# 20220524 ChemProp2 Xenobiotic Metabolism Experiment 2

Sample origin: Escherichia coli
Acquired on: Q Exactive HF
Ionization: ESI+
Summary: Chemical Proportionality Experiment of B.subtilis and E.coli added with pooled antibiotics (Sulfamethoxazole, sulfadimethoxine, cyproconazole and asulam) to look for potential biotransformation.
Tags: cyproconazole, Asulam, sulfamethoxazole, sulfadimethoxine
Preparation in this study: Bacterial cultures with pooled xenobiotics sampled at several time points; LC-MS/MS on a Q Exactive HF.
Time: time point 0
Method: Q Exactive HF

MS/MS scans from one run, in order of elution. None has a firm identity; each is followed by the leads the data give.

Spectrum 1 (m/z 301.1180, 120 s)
strong [15-100%] | 211.0864 [C13H11N2O+ loss of C3H6O3] 239.0811 [C14H11N2O2+ loss of C2H6O2] 283.1072 [C16H15N2O3+ loss of H2O]
weak [0-15%] | 136.0758 [C8H10NO+] 185.0708 [C11H9N2O+] 213.0663 [C12H9N2O2+ loss of C4H8O2] 235.0863 [C15H11N2O+ loss of CH6O3] 247.0866 [C16H11N2O+ loss of 3 H2O] 265.0976 [C16H13N2O2+ loss of 2 H2O]
Annotation: Tentatively 3,4,5-trihydroxy-1-(9H-pyrido[3,4-b]indol-1-yl)pentan-1-one, O=C(CC(O)C(O)CO)c1nccc2c1[nH]c1ccccc12 (C16H16N2O4, [M+H]+). Likely class: Harmala alkaloids. Estimated probability 0.64.
Candidates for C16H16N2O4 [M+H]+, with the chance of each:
- 3,4,5-trihydroxy-1-(9H-pyrido[3,4-b]indol-1-yl)pentan-1-one, O=C(CC(O)C(O)CO)c1nccc2c1[nH]c1ccccc12, p=0.64
- 3,4,5-trihydroxy-2-(9H-pyrido[3,4-b]indol-1-yl)pentanal, O=CC(c1nccc2c1[nH]c1ccccc12)C(O)C(O)CO, p=0.03
- other, p=0.33

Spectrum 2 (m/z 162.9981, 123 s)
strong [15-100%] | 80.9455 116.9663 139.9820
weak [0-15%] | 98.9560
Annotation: Reads as inorganic or metal-containing ion. Estimated probability 0.80.

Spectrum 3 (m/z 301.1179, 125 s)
strong [15-100%] | 211.0863 [C13H11N2O+ loss of C3H6O3] 239.0813 [C14H11N2O2+ loss of C2H6O2] 283.1072 [C16H15N2O3+ loss of H2O]
weak [0-15%] | 185.0709 [C11H9N2O+] 219.8651 235.0867 [C15H11N2O+ loss of CH6O3] 247.0869 [C16H11N2O+ loss of 3 H2O] 265.0964 [C16H13N2O2+ loss of 2 H2O] 301.1177 [precursor]
Annotation: Tentatively 3,4,5-trihydroxy-1-(9H-pyrido[3,4-b]indol-1-yl)pentan-1-one, O=C(CC(O)C(O)CO)c1nccc2c1[nH]c1ccccc12 (C16H16N2O4, [M+H]+). Likely class: Harmala alkaloids. Estimated probability 0.64.
Candidates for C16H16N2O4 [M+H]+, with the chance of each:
- 3,4,5-trihydroxy-1-(9H-pyrido[3,4-b]indol-1-yl)pentan-1-one, O=C(CC(O)C(O)CO)c1nccc2c1[nH]c1ccccc12, p=0.64
- 3,4,5-trihydroxy-2-(9H-pyrido[3,4-b]indol-1-yl)pentanal, O=CC(c1nccc2c1[nH]c1ccccc12)C(O)C(O)CO, p=0.03
- other, p=0.33

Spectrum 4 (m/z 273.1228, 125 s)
strong [15-100%] | 255.1119 273.1230 [precursor]
weak [0-15%] | 61.0294 [C2H5O2+] 182.0840 [C12H10N2+•] 183.0912 [C12H11N2+ loss of C3H6O3] 195.0918 [C13H11N2+ loss of C2H6O3] 207.0913 [C14H11N2+ loss of CH6O3] 209.1073 [C14H13N2+ loss of CH2O2 + H2O] 211.0865 [C13H11N2O+ loss of C2H6O2] 220.2236 220.2510 225.1025 [C14H13N2O+ loss of CH4O2] 237.1021 [C15H13N2O+ loss of 2 H2O] 245.0875
Annotation: Ion C15H17N2O3+, likely [M+H]+ of C15H16N2O3; structure open. Likely class: Harmala alkaloids. Estimated probability 0.99.
Candidates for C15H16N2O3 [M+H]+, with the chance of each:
- OCC(O)C(O)Cc1nccc2c1[nH]c1ccccc12 (in silico), p=0.19
- 4-(9H-Pyrido[3,4-b]indol-1-yl)-1,2,4-butanetriol, OCC(O)CC(O)c1nccc2c1[nH]c1ccccc12, p=0.04
- other, p=0.77

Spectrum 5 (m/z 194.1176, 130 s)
strong [15-100%] | 121.0649 [C8H9O+ loss of C3H7NO] 135.0441 [C8H7O2+ loss of C3H9N] 141.9700 170.9731 194.1173 [precursor]
weak [0-15%] | 58.0656 [C3H8N+] 82.9333 113.9636 119.9624 131.9738 138.0549 [C7H8NO2+ loss of C4H8] 138.0912 [C8H12NO+ loss of C3H4O] 142.9779 147.9567 149.0602 [C9H9O2+ loss of C2H7N] 154.9068 154.9908 156.9566 181.1331
Annotation: Ion C11H16NO2+, likely [M+H]+ of C11H15NO2; structure open. This scan alone may not settle the call. Estimated probability 0.80.
Candidates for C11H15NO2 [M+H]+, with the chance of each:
- 2-hydroxy-N-(2-phenylethyl)propanamide, CC(O)C(=O)NCCc1ccccc1, p=0.13
- other, p=0.87

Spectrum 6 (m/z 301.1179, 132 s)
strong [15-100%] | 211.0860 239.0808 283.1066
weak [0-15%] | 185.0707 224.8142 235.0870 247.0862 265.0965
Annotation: Composition C16H17N2O4+; not identified further.

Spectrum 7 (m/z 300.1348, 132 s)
strong [15-100%] | 70.0657 [C4H8N+] 139.0867 [C7H11N2O+] 155.0814 [C7H11N2O2+] 157.0760 [C10H9N2+] 158.0603 [C10H8NO+] 167.0820 [C8H11N2O2+] 175.0865 [C10H11N2O+] 179.0805 185.0705 [C11H9N2O+] 254.1289 [C15H16N3O+ loss of CH2O2] 282.1232 [C16H16N3O2+ loss of H2O] 300.1339 [precursor]
weak [0-15%] | 113.0711 [C5H9N2O+] 120.0809 [C8H10N+] 130.0655 [C9H8N+] 146.0598 [C9H8NO+] 149.0706 [C8H9N2O+] 150.0792 224.8095 255.1132 [C15H15N2O2+ loss of CH3NO]
Annotation: Tentatively O=C1C2CC3(O)c4ccccc4NC3N2C(=O)C2CCCN12 or a related isomer (C16H17N3O3, [M+H]+). Estimated probability 0.53.
Candidates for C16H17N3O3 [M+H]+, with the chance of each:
- O=C1C2CC3(O)c4ccccc4NC3N2C(=O)C2CCCN12, p=0.53
- other, p=0.47

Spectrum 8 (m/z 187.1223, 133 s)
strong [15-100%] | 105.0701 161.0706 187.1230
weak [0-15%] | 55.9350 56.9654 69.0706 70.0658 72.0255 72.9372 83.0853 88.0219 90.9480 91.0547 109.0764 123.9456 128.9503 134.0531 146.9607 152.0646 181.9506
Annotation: Tentative composition C12H15N2+. This scan alone may not settle the call.

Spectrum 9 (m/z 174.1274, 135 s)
strong [15-100%] | 118.0655 [C8H8N+ loss of C4H8] 132.0806 [C9H10N+ loss of C3H6] 174.1276 [precursor]
weak [0-15%] | 57.0340 113.9637 131.9743 145.0883 [C10H11N+•] 146.0602 159.1042 [C11H13N+•]
Annotation: [M+H]+ of C12H15N, probably 2,2,4-Trimethyl-1,2-dihydroquinoline, CC1=CC(C)(C)Nc2ccccc21. Estimated probability 0.75.
Candidates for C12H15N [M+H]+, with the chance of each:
- 2,2,4-Trimethyl-1,2-dihydroquinoline, CC1=CC(C)(C)Nc2ccccc21, p=0.75
- other, p=0.25

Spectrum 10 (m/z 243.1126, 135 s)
strong [15-100%] | 195.0916 [C13H11N2+ loss of CH4O2] 243.1126 [precursor]
weak [0-15%] | 70.0657 [C4H8N+] 207.0912 [C14H11N2+ loss of 2 H2O] 215.1177 [C13H15N2O+ loss of CO] 225.1024 [C14H13N2O+ loss of H2O]
Annotation: Tentatively Fusarindole C, OCCC(O)c1nccc2c1[nH]c1ccccc12 (C14H14N2O2, [M+H]+). Estimated probability 0.68.
Candidates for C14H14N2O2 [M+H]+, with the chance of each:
- Fusarindole C, OCCC(O)c1nccc2c1[nH]c1ccccc12, p=0.68
- other, p=0.32

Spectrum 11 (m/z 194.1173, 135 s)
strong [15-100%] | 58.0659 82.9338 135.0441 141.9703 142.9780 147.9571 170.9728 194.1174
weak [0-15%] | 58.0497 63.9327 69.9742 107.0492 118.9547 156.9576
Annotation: Composition C11H16NO2+; not identified further. This scan alone may not settle the call. Much of the strong signal is not assigned to this ion.

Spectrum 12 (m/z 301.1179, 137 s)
strong [15-100%] | 211.0865 [C13H11N2O+ loss of C3H6O3] 239.0813 [C14H11N2O2+ loss of C2H6O2] 283.1073 [C16H15N2O3+ loss of H2O]
weak [0-15%] | 185.0707 [C11H9N2O+] 213.0661 [C12H9N2O2+ loss of C4H8O2] 235.0866 [C15H11N2O+ loss of CH6O3] 247.0864 [C16H11N2O+ loss of 3 H2O] 265.0969 [C16H13N2O2+ loss of 2 H2O] 301.1175 [precursor]
Annotation: Tentatively 3,4,5-trihydroxy-1-(9H-pyrido[3,4-b]indol-1-yl)pentan-1-one, O=C(CC(O)C(O)CO)c1nccc2c1[nH]c1ccccc12 (C16H16N2O4, [M+H]+). Likely class: Harmala alkaloids. Estimated probability 0.64.
Candidates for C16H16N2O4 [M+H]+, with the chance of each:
- 3,4,5-trihydroxy-1-(9H-pyrido[3,4-b]indol-1-yl)pentan-1-one, O=C(CC(O)C(O)CO)c1nccc2c1[nH]c1ccccc12, p=0.64
- 3,4,5-trihydroxy-2-(9H-pyrido[3,4-b]indol-1-yl)pentanal, O=CC(c1nccc2c1[nH]c1ccccc12)C(O)C(O)CO, p=0.03
- other, p=0.33

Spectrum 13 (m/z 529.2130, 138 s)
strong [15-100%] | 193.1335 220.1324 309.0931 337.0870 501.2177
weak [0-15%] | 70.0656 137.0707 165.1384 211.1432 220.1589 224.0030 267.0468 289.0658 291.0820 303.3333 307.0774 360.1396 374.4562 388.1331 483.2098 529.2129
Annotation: Small ions: 165.1384 C10H17N2+, 137.0707 C7H9N2O+, 70.0656 C4H8N+. No confident formula. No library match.

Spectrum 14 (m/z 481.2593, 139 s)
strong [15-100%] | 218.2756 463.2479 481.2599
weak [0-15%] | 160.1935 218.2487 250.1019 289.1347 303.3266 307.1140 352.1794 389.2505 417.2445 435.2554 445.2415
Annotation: Precursor loses CH2O2 to 435.2554, CH2O2 + H2O to 417.2445. No confident formula. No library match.

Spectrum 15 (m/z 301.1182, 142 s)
strong [15-100%] | 211.0864 [C13H11N2O+ loss of C3H6O3] 239.0818 [C14H11N2O2+ loss of C2H6O2] 283.1070 [C16H15N2O3+ loss of H2O]
weak [0-15%] | 185.0704 [C11H9N2O+] 213.0651 [C12H9N2O2+ loss of C4H8O2] 235.0861 [C15H11N2O+ loss of CH6O3] 247.0857 265.0973 [C16H13N2O2+ loss of 2 H2O] 301.1144
Annotation: Tentatively 3,4,5-trihydroxy-1-(9H-pyrido[3,4-b]indol-1-yl)pentan-1-one, O=C(CC(O)C(O)CO)c1nccc2c1[nH]c1ccccc12 (C16H16N2O4, [M+H]+). Likely class: Harmala alkaloids. Estimated probability 0.64.
Candidates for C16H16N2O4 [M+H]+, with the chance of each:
- 3,4,5-trihydroxy-1-(9H-pyrido[3,4-b]indol-1-yl)pentan-1-one, O=C(CC(O)C(O)CO)c1nccc2c1[nH]c1ccccc12, p=0.64
- 3,4,5-trihydroxy-2-(9H-pyrido[3,4-b]indol-1-yl)pentanal, O=CC(c1nccc2c1[nH]c1ccccc12)C(O)C(O)CO, p=0.03
- other, p=0.33

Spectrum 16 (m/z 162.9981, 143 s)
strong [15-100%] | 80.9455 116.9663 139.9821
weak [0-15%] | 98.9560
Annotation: Reads as inorganic or metal-containing ion. Estimated probability 0.80.

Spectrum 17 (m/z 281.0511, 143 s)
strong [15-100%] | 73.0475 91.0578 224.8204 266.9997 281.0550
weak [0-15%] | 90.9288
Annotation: Reads as siloxane background ion. This scan alone may not settle the call. Estimated probability 0.93.

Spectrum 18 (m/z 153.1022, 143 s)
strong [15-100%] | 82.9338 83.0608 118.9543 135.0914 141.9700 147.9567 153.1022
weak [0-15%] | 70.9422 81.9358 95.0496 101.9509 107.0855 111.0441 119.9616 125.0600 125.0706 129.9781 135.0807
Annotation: Tentative composition C8H13N2O+.

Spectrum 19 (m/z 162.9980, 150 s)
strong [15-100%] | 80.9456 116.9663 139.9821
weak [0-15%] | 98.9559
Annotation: Reads as inorganic or metal-containing ion. Estimated probability 0.80.
